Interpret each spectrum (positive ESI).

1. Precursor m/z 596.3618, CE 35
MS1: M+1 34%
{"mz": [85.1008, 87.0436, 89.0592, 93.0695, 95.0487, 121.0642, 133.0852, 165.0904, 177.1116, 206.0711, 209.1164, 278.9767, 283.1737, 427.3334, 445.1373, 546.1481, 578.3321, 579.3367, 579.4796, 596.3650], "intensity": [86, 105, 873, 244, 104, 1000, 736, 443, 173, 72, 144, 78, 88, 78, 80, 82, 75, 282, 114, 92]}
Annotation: [M+NH4]+ of C28H50O12, probably OCCOCCOCCOCCOCCOCCOCCOCCOCCOCCOCCOc1ccccc1. Estimated probability 0.74. Observed at 2.1 min.
Possible structures for C28H50O12 [M+NH4]+ (probability): 0.74 OCCOCCOCCOCCOCCOCCOCCOCCOCCOCCOCCOc1ccccc1 | 0.26 other

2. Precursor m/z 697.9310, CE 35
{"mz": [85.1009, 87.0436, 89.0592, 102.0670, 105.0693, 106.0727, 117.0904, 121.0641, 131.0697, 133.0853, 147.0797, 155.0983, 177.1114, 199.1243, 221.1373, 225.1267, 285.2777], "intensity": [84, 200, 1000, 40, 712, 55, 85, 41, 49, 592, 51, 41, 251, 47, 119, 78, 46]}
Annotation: No confident formula. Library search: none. The spectrum may be mixed. Observed at 2.1 min.

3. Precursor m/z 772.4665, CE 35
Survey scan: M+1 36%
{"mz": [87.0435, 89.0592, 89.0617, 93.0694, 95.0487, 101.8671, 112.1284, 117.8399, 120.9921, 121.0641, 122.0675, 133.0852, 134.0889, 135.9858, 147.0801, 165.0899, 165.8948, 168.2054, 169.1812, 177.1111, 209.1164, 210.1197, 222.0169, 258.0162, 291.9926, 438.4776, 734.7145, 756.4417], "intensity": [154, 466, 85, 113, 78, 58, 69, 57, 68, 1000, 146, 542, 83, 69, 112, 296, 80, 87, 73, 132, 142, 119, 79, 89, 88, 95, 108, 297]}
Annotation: [M+NH4]+ of C36H66O16, probably OCCOCCOCCOCCOCCOCCOCCOCCOCCOCCOCCOCCOCCOCCOCCOc1ccccc1. Likely class: Phenol ethers. Estimated probability 0.71. Observed at 2.1 min.
Possible structures for C36H66O16 [M+NH4]+ (probability): 0.71 OCCOCCOCCOCCOCCOCCOCCOCCOCCOCCOCCOCCOCCOCCOCCOc1ccccc1 | 0.29 other

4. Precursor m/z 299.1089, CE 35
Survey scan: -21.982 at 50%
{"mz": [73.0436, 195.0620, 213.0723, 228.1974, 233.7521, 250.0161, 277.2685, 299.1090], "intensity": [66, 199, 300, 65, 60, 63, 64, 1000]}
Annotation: Best ion formula, uncertain: C12H20NaO7+. Estimated probability 0.85. Observed at 2.1 min.
Possible structures for C12H20O7 [M+Na]+ (probability): 0.11 3R-[3R-(3R-Hydroxybutyryloxy)-butyryloxy)buteric acid, CC(O)CC(=O)OC(C)CC(=O)OC(C)CC(=O)O | 0.89 other

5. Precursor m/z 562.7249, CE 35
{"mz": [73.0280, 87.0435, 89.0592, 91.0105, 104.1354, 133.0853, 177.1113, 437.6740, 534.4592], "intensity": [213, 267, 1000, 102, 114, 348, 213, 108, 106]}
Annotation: No confident formula. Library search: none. The spectrum may be mixed. Observed at 2.1 min.

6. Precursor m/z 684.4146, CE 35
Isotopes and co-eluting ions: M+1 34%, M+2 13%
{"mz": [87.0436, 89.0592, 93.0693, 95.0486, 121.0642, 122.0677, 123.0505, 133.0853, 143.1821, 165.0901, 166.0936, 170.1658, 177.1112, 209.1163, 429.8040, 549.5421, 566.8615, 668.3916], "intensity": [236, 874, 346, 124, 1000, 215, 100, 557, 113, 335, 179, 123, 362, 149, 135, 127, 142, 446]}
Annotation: Tentatively OCCOCCOCCOCCOCCOCCOCCOCCOCCOCCOCCOCCOCCOc1ccccc1 (C32H58O14, [M+NH4]+). Likely class: Phenol ethers. Estimated probability 0.57. Observed at 2.1 min.
Possible structures for C32H58O14 [M+NH4]+ (probability): 0.57 OCCOCCOCCOCCOCCOCCOCCOCCOCCOCCOCCOCCOCCOc1ccccc1 | 0.43 other

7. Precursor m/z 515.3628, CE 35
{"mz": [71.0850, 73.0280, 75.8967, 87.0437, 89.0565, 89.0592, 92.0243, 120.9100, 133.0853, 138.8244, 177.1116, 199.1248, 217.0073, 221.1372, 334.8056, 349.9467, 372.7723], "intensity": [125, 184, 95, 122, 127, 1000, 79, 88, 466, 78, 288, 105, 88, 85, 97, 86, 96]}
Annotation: No confident formula. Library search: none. Observed at 2.1 min.

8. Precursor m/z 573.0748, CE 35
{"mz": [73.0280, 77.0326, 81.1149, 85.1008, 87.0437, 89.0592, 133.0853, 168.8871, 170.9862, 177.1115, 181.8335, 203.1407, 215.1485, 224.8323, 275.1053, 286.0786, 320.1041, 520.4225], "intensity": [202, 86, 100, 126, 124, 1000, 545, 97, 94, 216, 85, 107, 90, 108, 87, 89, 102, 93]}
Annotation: No confident formula. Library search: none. Observed at 2.1 min.

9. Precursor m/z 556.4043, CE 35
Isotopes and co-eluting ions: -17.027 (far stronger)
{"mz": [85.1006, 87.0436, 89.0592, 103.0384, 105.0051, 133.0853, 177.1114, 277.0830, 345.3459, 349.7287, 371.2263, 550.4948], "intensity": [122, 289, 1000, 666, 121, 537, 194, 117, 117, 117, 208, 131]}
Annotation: No confident formula. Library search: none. Observed at 2.1 min.

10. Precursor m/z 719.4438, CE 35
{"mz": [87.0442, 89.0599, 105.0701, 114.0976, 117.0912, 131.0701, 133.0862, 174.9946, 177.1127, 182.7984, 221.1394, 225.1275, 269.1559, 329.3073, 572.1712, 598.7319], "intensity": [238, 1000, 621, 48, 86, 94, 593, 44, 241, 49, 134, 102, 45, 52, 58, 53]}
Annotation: Likely multiply charged ion. Another ion of the same compound would help confirm this. Estimated probability 0.90. Observed at 2.1 min.

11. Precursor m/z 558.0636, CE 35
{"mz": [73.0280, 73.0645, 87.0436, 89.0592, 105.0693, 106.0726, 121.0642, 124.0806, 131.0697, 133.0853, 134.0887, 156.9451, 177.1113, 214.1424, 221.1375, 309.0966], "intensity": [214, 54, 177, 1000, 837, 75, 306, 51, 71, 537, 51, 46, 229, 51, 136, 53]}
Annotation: No confident formula. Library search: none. The spectrum may be mixed. Observed at 2.1 min.

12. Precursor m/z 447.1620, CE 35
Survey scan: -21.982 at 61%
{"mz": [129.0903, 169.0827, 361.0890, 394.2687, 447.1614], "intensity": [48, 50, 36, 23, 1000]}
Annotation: Best ion formula, uncertain: C21H28NaO9+. A better scan would help confirm this. Estimated probability 0.74. Observed at 2.1 min.

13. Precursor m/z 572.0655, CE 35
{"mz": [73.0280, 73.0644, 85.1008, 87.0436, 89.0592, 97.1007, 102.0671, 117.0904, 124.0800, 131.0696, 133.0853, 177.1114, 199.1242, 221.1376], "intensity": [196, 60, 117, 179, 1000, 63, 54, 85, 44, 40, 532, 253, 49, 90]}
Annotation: Likely multiply charged ion. Another ion of the same compound would help confirm this. Estimated probability 0.90. Observed at 2.1 min.

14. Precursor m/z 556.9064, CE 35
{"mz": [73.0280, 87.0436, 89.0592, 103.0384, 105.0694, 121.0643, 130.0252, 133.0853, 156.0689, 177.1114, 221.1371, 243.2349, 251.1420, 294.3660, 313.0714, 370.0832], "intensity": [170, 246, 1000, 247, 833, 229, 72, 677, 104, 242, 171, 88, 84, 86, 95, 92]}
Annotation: No confident formula. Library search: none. Observed at 2.1 min.

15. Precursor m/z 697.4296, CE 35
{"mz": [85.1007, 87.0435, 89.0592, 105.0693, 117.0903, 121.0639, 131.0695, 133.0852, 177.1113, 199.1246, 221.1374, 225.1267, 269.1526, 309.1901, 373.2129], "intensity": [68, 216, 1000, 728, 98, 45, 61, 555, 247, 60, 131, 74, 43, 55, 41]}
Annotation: Formula candidates: C41H61O9+ (score 0.50, explains 94%). Top candidate: [M+H]+ of C41H60O9. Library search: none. The spectrum may be mixed. Observed at 2.1 min.

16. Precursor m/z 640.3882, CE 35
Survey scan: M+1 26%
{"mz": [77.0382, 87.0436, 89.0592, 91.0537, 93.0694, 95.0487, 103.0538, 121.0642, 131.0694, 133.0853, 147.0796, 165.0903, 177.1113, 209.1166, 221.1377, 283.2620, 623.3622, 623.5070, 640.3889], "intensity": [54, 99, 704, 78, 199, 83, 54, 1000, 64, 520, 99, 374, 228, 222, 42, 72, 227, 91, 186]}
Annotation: Mass differences fit NH3 to 623.3622. [M+NH4]+ of C30H54O13, probably OCCOCCOCCOCCOCCOCCOCCOCCOCCOCCOCCOCCOc1ccccc1. Estimated probability 0.74. Observed at 2.1 min.
Possible structures for C30H54O13 [M+NH4]+ (probability): 0.74 OCCOCCOCCOCCOCCOCCOCCOCCOCCOCCOCCOCCOc1ccccc1 | 0.26 other

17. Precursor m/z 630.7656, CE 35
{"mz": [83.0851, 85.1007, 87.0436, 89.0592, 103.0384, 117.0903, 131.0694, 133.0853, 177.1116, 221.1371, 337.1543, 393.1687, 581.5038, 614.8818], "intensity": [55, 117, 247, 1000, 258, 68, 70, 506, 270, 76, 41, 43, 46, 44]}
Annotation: No confident formula. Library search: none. Observed at 2.1 min.

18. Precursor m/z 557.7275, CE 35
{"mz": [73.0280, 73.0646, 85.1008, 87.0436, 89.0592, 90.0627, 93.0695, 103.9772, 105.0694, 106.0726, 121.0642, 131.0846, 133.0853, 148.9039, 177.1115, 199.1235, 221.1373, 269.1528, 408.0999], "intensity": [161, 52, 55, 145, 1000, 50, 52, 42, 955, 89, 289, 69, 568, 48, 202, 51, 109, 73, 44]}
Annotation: No confident formula. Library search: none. The spectrum may be mixed. Observed at 2.1 min.

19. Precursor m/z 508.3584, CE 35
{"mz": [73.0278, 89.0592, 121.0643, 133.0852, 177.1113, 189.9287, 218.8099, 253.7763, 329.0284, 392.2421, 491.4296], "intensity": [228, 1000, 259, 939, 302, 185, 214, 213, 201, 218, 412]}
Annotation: No confident formula. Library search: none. Observed at 2.1 min.

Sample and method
Source: Homo sapiens
Acquired on: Obitrap ID-X Tribrid
Time: 834 days post-mortem
Material: tibial bone
Decomposition stage: Skeletonised
Clinical group: deceased body donor
Method: HILIC, positive ESI, metabolomics
Dataset: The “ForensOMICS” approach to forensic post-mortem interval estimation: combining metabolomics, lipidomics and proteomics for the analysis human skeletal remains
